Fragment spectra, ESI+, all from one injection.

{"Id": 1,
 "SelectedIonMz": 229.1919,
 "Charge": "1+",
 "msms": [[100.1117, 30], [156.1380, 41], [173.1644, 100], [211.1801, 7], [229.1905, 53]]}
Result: [M+H]+ of C12H24N2O2, probably N-[6-(propanoylamino)hexyl]propanamide, CCC(=O)NCCCCCCNC(=O)CC. Class: Carboxylic acids and derivatives. RT 3.8 min.
Candidates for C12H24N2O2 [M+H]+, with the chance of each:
N-[6-(propanoylamino)hexyl]propanamide, CCC(=O)NCCCCCCNC(=O)CC, p=0.74
something else, p=0.26
Annotated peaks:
100.1117 C6H14N+
156.1380 C9H18NO+ from *CCCCCCNC(=O)CC
173.1644 C9H21N2O+ from *NCCCCCCNC(=O)CC
211.1801 C12H23N2O+ (H2O lost)
229.1905 C12H25N2O2+ (precursor)

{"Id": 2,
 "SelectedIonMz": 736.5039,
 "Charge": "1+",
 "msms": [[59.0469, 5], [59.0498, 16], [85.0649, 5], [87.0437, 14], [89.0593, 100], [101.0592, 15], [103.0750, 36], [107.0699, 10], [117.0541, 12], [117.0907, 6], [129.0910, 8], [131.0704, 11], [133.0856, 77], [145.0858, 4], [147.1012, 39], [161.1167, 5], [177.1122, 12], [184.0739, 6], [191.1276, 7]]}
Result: Fragments with one fitting formula: 147.1012 C7H15O3+, 133.0856 C6H13O3+, 131.0704 C6H11O3+, 129.0910 C7H13O2+, 117.0907 C6H13O2+, 117.0541 C5H9O3+, 107.0699 C4H11O3+, 103.0750 C5H11O2+, 101.0592 C5H9O2+, 89.0593 C4H9O2+, 87.0437 C4H7O2+. Often a marker: 133.0856 (polyethylene glycol unit), 89.0593 (polyethylene glycol unit); isomers are possible. No formula scored well. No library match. RT 6.4 min.

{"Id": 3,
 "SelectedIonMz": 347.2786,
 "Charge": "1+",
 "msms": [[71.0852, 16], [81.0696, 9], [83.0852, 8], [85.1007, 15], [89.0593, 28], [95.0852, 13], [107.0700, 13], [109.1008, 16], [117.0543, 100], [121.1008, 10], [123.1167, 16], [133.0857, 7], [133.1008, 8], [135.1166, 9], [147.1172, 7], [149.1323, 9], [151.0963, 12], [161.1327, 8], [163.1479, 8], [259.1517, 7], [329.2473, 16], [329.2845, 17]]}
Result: C19H39O5+; most likely C19H38O5 as [M+H]+. No structure assigned. RT 10.6 min.
Candidates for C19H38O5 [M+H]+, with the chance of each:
methyl 2-[2-(2-dodecoxyethoxy)ethoxy]acetate, CCCCCCCCCCCCOCCOCCOCC(=O)OC, p=0.39
dodecyl 2-[2-(2-methoxyethoxy)ethoxy]acetate, CCCCCCCCCCCCOC(=O)COCCOCCOC, p=0.04
something else, p=0.57
Annotated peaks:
71.0852 C5H11+
81.0696 C6H9+
83.0852 C6H11+
85.1007 C6H13+
95.0852 C7H11+
107.0700 C4H11O3+
109.1008 C8H13+
117.0543 C5H9O3+
121.1008 C9H13+
123.1167 C9H15+
133.1008 C10H13+
135.1166 C10H15+
147.1172 C11H15+
149.1323 C11H17+
151.0963 C6H15O4+
161.1327 C12H17+
163.1479 C12H19+

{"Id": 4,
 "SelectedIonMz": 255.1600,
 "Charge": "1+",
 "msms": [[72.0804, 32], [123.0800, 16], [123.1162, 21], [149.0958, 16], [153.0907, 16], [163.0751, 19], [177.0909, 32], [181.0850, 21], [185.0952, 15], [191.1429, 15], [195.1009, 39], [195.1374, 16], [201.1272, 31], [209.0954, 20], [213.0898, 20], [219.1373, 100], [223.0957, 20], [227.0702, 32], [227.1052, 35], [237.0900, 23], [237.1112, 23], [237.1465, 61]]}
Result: C14H23O4+; most likely C14H22O4 as [M+H]+. No structure assigned. RT 6.1 min.
Annotated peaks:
123.0800 C8H11O+
123.1162 C9H15+
149.0958 C10H13O+
153.0907 C9H13O2+
177.0909 C11H13O2+ (C3H10O2 lost)
181.0850 C10H13O3+ (C4H10O lost)
185.0952 C13H13O+ (CH10O3 lost)
191.1429 C13H19O+ (CH2O2 + H2O lost)
195.1009 C11H15O3+ (C3H8O lost)
195.1374 C12H19O2+ (C2H4O2 lost)
201.1272 C14H17O+ (3 H2O lost)
219.1373 C14H19O2+ (2 H2O lost)

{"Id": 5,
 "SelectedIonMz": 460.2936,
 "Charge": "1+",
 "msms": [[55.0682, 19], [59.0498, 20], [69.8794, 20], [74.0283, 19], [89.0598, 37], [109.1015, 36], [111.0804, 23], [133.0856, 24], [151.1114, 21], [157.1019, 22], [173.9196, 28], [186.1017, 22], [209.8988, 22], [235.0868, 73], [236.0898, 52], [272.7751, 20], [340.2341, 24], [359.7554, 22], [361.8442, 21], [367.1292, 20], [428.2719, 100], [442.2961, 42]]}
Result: Fragments with one fitting formula: 151.1114 C10H15O+, 133.0856 C6H13O3+, 111.0804 C7H11O+, 89.0598 C4H9O2+. Often a marker: 133.0856 (polyethylene glycol unit), 89.0598 (polyethylene glycol unit); isomers are possible. No formula scored well. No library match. RT 9.5 min.

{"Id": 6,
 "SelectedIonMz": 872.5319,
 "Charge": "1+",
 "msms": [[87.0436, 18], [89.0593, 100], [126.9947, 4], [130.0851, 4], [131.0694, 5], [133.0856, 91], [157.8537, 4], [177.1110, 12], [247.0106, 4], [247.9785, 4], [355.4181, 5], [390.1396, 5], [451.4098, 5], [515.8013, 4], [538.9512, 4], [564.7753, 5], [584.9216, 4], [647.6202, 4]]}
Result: Fragments with one fitting formula: 133.0856 C6H13O3+, 89.0593 C4H9O2+, 87.0436 C4H7O2+. Often a marker: 133.0856 (polyethylene glycol unit), 89.0593 (polyethylene glycol unit); isomers are possible. No formula scored well. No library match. RT 4.8 min.

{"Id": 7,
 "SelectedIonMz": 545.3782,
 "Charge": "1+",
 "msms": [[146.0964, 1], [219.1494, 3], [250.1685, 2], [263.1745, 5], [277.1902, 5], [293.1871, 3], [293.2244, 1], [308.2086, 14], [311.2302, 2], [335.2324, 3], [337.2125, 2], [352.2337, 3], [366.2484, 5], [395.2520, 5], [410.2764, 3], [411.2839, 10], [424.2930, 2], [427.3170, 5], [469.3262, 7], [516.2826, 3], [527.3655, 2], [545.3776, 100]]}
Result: Fragments with one fitting formula: 146.0964 C10H12N+. No formula scored well. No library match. RT 5.2 min.

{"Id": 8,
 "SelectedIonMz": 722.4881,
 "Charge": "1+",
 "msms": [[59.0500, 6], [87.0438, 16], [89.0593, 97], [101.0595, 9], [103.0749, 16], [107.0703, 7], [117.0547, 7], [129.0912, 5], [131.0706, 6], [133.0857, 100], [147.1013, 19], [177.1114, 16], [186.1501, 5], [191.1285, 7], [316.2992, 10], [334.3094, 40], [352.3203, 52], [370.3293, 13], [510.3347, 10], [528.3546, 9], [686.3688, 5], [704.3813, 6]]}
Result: Fragments with one fitting formula: 147.1013 C7H15O3+, 133.0857 C6H13O3+, 129.0912 C7H13O2+, 117.0547 C5H9O3+, 107.0703 C4H11O3+, 103.0749 C5H11O2+, 101.0595 C5H9O2+, 89.0593 C4H9O2+, 87.0438 C4H7O2+. Often a marker: 133.0857 (polyethylene glycol unit), 89.0593 (polyethylene glycol unit); isomers are possible. No formula scored well. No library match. RT 6.0 min.

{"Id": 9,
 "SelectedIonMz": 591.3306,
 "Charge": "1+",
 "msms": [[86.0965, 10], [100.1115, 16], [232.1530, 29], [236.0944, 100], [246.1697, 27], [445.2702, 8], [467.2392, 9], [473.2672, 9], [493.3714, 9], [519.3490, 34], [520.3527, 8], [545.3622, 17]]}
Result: Fragments with one fitting formula: 100.1115 C6H14N+, 86.0965 C5H12N+. No formula scored well. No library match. RT 8.7 min.

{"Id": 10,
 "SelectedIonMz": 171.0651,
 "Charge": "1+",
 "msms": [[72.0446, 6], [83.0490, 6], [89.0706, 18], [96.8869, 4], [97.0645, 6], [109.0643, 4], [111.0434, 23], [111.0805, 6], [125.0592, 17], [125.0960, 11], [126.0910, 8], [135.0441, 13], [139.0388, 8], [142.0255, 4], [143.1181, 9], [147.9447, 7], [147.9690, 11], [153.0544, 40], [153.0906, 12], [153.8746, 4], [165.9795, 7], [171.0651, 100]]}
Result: C8H11O4+; most likely C8H10O4 as [M+H]+. No structure assigned. RT 1.6 min.
Annotated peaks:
83.0490 C5H7O+ (C3H4O3 lost)
97.0645 C6H9O+ (C2H2O3 lost)
109.0643 C7H9O+ (CH2O3 lost)
111.0434 C6H7O2+ (C2H4O2 lost)
125.0592 C7H9O2+ (CH2O2 lost)
135.0441 C8H7O2+ (2 H2O lost)
139.0388 C7H7O3+ (CH4O lost)
142.0255 C6H6O4+•
153.0544 C8H9O3+ (H2O lost)
171.0651 C8H11O4+ (precursor)

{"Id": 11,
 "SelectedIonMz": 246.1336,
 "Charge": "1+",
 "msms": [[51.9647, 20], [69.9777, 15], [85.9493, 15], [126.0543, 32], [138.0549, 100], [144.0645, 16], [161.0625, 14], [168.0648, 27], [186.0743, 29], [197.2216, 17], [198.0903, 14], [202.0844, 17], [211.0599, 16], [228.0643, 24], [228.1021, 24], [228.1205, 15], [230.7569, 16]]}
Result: Fragments with one fitting formula: 126.0543 C6H8NO2+. No formula scored well. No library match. RT 1.4 min.

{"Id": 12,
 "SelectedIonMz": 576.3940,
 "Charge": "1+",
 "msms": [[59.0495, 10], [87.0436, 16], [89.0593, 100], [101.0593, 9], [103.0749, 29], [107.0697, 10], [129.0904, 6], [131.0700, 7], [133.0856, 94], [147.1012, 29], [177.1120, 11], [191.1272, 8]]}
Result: C26H58NO12+; most likely C26H54O12 as [M+NH4]+. No structure assigned. Class: Organooxygen compounds. A better scan would help confirm this. RT 5.3 min.
Candidates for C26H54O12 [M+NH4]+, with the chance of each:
COCCOCCOCCOCCOCCOCCOCCOCCOCCOCCOCCOC(C)C, p=0.14
CCCCOCCOCCOCCOCCOCCOCCOCCOCCOCCOCCOCCO, p=0.07
something else, p=0.79
Annotated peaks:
59.0495 C3H7O+
87.0436 C4H7O2+
89.0593 C4H9O2+
101.0593 C5H9O2+
103.0749 C5H11O2+
107.0697 C4H11O3+
129.0904 C7H13O2+
131.0700 C6H11O3+
133.0856 C6H13O3+
147.1012 C7H15O3+
177.1120 C8H17O4+
191.1272 C9H19O4+

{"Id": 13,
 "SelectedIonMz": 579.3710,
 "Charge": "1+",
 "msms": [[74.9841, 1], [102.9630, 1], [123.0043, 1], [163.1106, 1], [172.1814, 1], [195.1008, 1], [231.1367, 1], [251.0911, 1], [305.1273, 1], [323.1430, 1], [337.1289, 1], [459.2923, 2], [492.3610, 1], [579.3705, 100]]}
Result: C27H56NaO11+; most likely C27H56O11 as [M+Na]+. No structure assigned. Class: Organooxygen compounds. Another ion of the same compound would help confirm this. RT 6.8 min.
Annotated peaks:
163.1106 C11H15O+
195.1008 C11H15O3+
231.1367 C15H19O2+
251.0911 C13H15O5+
459.2923 C22H44NaO8+
579.3705 C27H56NaO11+ (precursor)

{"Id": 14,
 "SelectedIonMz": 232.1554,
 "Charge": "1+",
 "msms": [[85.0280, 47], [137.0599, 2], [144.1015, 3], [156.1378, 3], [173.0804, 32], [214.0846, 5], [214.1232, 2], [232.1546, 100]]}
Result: Fragments with one fitting formula: 173.0804 C8H13O4+, 156.1378 C9H18NO+, 144.1015 C7H14NO2+, 85.0280 C4H5O2+. No formula scored well. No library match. RT 1.9 min.

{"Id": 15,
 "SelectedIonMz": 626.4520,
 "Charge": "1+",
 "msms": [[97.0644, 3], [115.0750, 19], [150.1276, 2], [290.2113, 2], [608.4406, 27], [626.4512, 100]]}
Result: Ion formula probably C37H60N3O5+. RT 7.7 min.
Candidates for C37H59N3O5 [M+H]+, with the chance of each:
CCCCCC1C=CC(CCCCCC(C(=O)O)C(O)CCC2(O)CC(CC3=CCNC(N)=C3)CC2Cc2ccc[nH]2)C(O)C1, p=0.25
CCCCCC1C=CC(CCCCCC(C(=O)O)C(O)C2C=CC3C(Cc4ccnc(N)c4)C(CNCC)CC3(O)C2)C(O)C1, p=0.11
something else, p=0.64
Annotated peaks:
97.0644 C6H9O+
115.0750 C6H11O2+
150.1276 C10H16N+
290.2113 C18H28NO2+
608.4406 C37H58N3O4+ (H2O lost)
626.4512 C37H60N3O5+ (precursor)

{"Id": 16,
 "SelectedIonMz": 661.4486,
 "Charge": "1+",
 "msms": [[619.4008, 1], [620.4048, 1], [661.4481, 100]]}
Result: C33H66NaO11+; most likely C33H66O11 as [M+Na]+. No structure assigned. Class: Organooxygen compounds. Another ion of the same compound would help confirm this. RT 9.8 min.
Annotated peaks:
619.4008 C30H60NaO11+ (C3H6 lost)
661.4481 C33H66NaO11+ (precursor)

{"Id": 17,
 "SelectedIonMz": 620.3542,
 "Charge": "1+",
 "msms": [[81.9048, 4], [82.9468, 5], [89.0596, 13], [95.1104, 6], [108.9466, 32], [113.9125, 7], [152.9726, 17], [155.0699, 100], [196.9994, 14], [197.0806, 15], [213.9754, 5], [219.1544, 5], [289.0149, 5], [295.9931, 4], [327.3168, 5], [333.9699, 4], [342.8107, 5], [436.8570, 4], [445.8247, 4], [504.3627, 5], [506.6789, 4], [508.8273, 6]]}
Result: Fragments with one fitting formula: 155.0699 C8H11O3+, 89.0596 C4H9O2+. No formula scored well. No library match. RT 10.8 min.

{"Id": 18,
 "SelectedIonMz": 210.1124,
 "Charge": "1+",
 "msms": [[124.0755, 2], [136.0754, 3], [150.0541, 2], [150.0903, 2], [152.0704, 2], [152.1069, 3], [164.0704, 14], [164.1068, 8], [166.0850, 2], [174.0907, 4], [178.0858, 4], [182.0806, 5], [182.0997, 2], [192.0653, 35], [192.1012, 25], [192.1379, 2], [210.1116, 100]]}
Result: C11H16NO3+; most likely C11H15NO3 as [M+H]+. No structure assigned. RT 1.1 min.
Annotated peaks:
124.0755 C7H10NO+ (C4H6O2 lost)
136.0754 C8H10NO+ (C3H6O2 lost)
150.0541 C8H8NO2+ (C3H8O lost)
150.0903 C9H12NO+ (C2H4O2 lost)
152.0704 C8H10NO2+ (C3H6O lost)
152.1069 C9H14NO+ (C2H2O2 lost)
164.0704 C9H10NO2+ (C2H6O lost)
164.1068 C10H14NO+ (CH2O2 lost)
166.0850 C9H12NO2+ (C2H4O lost)
174.0907 C11H12NO+ (2 H2O lost)
178.0858 C10H12NO2+ (CH4O lost)
182.0806 C9H12NO3+ (C2H4 lost)
192.1012 C11H14NO2+ (H2O lost)
210.1116 C11H16NO3+ (precursor)

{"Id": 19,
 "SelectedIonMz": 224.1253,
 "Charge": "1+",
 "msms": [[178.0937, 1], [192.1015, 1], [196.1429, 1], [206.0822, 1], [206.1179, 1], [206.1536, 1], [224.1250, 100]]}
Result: Composition C10H19NNaO3+; not identified further. Another ion of the same compound would help confirm this. RT 4.9 min.

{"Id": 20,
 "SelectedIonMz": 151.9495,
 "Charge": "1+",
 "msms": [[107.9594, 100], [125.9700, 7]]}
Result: Likely inorganic or metal-containing ion. RT 0.8 min.

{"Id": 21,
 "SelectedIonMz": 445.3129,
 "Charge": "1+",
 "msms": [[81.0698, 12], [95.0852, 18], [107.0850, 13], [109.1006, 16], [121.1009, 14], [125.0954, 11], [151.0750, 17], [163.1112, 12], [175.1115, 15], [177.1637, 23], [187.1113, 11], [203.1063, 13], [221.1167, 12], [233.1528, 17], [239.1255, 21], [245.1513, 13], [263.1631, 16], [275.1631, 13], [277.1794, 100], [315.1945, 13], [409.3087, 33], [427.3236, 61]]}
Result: Fragments with one fitting formula: 163.1112 C11H15O+, 125.0954 C8H13O+, 121.1009 C9H13+, 109.1006 C8H13+, 107.0850 C8H11+, 95.0852 C7H11+, 81.0698 C6H9+. No formula scored well. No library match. RT 8.8 min.

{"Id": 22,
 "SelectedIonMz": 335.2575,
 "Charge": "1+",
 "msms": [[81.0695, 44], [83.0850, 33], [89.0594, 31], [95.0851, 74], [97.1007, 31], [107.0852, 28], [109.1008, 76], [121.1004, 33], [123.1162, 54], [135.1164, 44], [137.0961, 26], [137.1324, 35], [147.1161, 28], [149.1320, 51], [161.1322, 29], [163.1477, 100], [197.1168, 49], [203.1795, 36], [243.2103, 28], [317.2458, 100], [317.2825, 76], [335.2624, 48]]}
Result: C21H35O3+; most likely C21H34O3 as [M+H]+. No structure assigned. RT 10.8 min.
Candidates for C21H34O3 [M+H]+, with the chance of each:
Grindelic acid methyl ester, COC(=O)CC1(C)CCC2(O1)C(C)=CCC1C(C)(C)CCCC12C, p=0.48
COC(=O)CC1(C)CC2C3=C(CCC(C)C2(C)O1)C(C)(C)CCC3, p=0.04
something else, p=0.48
Annotated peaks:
81.0695 C6H9+
83.0850 C6H11+
95.0851 C7H11+
97.1007 C7H13+
107.0852 C8H11+
109.1008 C8H13+
121.1004 C9H13+
123.1162 C9H15+
135.1164 C10H15+
137.0961 C9H13O+
137.1324 C10H17+
147.1161 C11H15+
149.1320 C11H17+
161.1322 C12H17+
163.1477 C12H19+
197.1168 C11H17O3+
203.1795 C15H23+
243.2103 C18H27+ (C3H8O3 lost)
317.2458 C21H33O2+ (H2O lost)

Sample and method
Source given for the study: environmental samples
Instrument: LTQ Orbitrap Elite
Site: Border Field
Method: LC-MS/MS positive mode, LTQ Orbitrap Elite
Material: aerosol
Latitude and longitude as deposited: 32.54 N, 117.12 W
Setting: coastal air
Study: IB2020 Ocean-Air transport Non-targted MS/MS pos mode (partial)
